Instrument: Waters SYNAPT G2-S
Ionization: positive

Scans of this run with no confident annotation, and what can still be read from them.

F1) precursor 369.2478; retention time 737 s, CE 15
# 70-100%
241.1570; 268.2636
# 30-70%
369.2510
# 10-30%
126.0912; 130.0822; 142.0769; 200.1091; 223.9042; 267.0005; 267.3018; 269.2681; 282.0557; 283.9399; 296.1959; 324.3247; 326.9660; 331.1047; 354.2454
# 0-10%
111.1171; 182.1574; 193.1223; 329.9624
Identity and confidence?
Low-mass fragments fit 126.0912 C7H12NO+, 111.1171 C8H15+.

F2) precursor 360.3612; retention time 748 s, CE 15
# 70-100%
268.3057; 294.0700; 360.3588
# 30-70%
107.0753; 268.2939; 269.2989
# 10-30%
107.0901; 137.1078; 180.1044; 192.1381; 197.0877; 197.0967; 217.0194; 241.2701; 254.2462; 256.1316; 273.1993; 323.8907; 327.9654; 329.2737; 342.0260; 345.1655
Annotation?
Mass differences fit C3H9NO2 to 269.2989. Low-mass fragments fit 137.1078 C8H13N2+.

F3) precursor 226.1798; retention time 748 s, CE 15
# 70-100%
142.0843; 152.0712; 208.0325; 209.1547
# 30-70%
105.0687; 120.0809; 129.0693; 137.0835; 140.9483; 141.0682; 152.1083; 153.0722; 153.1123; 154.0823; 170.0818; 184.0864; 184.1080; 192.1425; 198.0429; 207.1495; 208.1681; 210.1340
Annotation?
Mass differences fit NH3 to 209.1547. Composition C13H24NO2+; not identified further. Some main peaks are unassigned, so the spectrum may be mixed.

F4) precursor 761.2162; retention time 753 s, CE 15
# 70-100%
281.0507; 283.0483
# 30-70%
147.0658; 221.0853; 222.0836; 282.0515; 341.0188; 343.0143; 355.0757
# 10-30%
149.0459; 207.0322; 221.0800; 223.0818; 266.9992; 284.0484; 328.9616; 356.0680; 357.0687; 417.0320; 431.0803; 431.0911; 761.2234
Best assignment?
Reads as siloxane background ion. This scan alone may not settle the call. Estimated probability 0.93.

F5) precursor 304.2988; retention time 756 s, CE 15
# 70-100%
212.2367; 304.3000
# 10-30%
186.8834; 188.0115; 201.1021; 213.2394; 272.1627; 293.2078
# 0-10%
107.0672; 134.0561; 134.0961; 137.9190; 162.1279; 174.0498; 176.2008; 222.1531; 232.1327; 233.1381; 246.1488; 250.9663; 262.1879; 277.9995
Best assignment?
Peaks explained: 212.2367 C14H30N+, 162.1279 C11H16N+. [M]+ of C21H38N; a weak lead is Benzododecinium, CCCCCCCCCCCC[N+](C)(C)Cc1ccccc1 or something close to it. Estimated probability 0.56.
Chance of each structure for C21H38N [M]+: Benzododecinium, CCCCCCCCCCCC[N+](C)(C)Cc1ccccc1: 0.56 | none of these: 0.44

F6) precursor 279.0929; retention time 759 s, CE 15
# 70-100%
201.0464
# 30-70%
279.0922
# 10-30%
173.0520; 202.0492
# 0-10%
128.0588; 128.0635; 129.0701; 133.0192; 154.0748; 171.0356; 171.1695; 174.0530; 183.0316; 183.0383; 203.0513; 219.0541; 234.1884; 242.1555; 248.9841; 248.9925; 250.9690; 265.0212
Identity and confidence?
Mass differences fit C6H6 to 201.0464. Best ion formula, uncertain: C18H16OP+. This spectrum alone may not be enough to confirm it. Estimated probability 0.70.
Chance of each structure for C18H15OP [M+H]+: Triphenylphosphine oxide, O=P(c1ccccc1)(c1ccccc1)c1ccccc1: 0.47 | none of these: 0.53

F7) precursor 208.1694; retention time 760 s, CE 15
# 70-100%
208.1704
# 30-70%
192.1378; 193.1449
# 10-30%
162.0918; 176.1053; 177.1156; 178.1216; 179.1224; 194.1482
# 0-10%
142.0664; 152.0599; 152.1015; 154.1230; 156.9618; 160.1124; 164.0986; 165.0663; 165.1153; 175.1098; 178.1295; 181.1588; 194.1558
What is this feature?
Composition C13H22NO+; not identified further. This scan alone may not settle the call.

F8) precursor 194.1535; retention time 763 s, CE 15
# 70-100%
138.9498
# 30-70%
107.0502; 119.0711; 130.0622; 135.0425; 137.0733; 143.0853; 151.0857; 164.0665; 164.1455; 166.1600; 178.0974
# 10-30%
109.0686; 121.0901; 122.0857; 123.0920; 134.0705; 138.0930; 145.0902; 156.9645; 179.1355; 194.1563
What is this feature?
Mass differences fit CO to 166.1600. Best ion formula, uncertain: C12H20NO+. This spectrum alone may not be enough to confirm it. Some main peaks are unassigned, so the spectrum may be mixed.

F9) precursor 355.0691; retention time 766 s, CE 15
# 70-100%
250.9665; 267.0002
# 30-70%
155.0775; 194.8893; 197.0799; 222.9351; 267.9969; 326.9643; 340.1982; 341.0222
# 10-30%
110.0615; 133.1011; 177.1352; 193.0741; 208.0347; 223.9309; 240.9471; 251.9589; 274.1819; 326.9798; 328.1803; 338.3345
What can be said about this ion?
Low-mass fragments fit 133.1011 C10H13+.

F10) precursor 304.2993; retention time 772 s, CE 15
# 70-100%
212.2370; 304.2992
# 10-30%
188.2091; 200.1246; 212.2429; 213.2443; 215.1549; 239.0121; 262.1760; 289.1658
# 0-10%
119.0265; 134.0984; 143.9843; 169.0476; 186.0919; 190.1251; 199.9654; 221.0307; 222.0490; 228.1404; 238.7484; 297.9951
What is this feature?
[M]+ of C21H38N; a weak lead is Benzododecinium, CCCCCCCCCCCC[N+](C)(C)Cc1ccccc1 or something close to it.

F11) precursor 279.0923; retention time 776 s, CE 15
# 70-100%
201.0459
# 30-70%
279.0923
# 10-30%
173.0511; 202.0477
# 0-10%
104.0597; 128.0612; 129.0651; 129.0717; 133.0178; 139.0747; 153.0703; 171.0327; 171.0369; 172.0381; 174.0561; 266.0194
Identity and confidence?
Mass differences fit C6H6 to 201.0459. Low-mass fragments fit 153.0703 C12H9+.

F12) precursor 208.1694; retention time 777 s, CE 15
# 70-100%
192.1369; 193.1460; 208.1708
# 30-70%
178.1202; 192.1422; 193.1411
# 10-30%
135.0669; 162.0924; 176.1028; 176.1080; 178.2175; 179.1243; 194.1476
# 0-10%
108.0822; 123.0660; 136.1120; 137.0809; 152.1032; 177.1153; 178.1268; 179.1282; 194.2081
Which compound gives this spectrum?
Composition C13H22NO+; not identified further. This scan alone may not settle the call.

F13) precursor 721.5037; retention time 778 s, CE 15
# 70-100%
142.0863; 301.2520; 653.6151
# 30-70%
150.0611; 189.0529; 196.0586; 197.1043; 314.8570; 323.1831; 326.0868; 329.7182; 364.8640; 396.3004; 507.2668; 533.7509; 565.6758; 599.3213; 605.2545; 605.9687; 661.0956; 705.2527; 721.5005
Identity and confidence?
Low-mass fragments fit 142.0863 C7H12NO2+.

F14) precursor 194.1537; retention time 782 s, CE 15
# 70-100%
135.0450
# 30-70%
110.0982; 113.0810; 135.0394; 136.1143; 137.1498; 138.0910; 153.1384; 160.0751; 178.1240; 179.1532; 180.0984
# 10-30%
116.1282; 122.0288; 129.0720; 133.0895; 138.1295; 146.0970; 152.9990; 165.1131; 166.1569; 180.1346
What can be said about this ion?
Mass differences fit C4H8 to 138.0910. Best ion formula, uncertain: C12H20NO+. Some main peaks are unassigned, so the spectrum may be mixed. The spectrum may be mixed.

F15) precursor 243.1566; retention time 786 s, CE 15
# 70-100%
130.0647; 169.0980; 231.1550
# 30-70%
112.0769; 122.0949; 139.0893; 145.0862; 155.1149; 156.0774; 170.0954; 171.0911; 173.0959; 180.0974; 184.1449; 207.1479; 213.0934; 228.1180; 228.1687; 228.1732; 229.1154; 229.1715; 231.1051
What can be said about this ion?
Reads as multiply charged ion. This ion alone may not settle the call. Estimated probability 0.90.

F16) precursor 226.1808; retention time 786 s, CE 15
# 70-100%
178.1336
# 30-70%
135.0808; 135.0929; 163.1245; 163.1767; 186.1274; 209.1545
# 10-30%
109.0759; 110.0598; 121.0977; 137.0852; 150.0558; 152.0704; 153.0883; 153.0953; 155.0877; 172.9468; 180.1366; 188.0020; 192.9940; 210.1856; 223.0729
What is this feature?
Mass differences fit NH3 to 209.1545. Best ion formula, uncertain: C13H24NO2+. This scan alone may not settle the call. Some main peaks are unassigned, so the spectrum may be mixed. The spectrum may be mixed.

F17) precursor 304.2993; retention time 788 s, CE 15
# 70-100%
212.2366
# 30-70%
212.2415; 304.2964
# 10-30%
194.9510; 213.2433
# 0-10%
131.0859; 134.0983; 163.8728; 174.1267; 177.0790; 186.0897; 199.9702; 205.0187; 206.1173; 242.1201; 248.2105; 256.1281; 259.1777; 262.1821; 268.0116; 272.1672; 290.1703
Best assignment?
Unassigned.

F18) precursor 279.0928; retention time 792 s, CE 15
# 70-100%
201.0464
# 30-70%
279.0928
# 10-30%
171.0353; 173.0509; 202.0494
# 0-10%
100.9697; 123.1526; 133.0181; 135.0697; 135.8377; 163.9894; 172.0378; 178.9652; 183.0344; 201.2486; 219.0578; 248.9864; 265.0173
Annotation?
Mass differences fit C6H6 to 201.0464. C18H16OP+; most likely C18H15OP as [M+H]+. No structure assigned. This spectrum alone may not be enough to confirm it. Estimated probability 0.71.

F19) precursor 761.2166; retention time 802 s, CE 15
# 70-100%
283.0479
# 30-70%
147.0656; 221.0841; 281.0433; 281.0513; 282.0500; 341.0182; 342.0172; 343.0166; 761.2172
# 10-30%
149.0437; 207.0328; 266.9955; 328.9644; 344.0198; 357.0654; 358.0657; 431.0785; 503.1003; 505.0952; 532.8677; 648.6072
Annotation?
Reads as siloxane background ion. This scan alone may not settle the call. Estimated probability 0.93. The spectrum may be mixed.

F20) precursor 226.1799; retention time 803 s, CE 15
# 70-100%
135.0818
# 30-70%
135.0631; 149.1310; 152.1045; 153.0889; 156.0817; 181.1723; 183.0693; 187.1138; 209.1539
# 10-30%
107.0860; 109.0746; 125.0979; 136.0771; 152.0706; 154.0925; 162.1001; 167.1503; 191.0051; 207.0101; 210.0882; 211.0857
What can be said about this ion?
Mass differences fit NH3 to 209.1539. Best ion formula, uncertain: C13H24NO2+. Some main peaks are unassigned, so the spectrum may be mixed. The spectrum may be mixed.

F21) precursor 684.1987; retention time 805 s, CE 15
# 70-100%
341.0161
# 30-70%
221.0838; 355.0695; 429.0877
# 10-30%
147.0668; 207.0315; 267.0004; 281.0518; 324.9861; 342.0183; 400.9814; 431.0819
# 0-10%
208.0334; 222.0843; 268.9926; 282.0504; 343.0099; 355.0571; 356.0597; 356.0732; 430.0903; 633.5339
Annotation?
Low-mass fragments fit 147.0668 C7H7N4+.

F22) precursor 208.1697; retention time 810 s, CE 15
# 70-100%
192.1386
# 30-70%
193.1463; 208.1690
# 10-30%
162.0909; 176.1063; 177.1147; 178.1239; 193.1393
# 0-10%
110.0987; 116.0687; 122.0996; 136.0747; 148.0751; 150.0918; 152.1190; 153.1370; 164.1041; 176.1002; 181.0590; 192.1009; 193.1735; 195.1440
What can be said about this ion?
Best ion formula, uncertain: C13H22NO+. Estimated probability 0.57.
Chance of each structure for C13H21NO [M+H]+: CC(C)(C)c1ccc(O)c(C(C)(C)C)n1 (in silico): 0.14 | none of these: 0.86
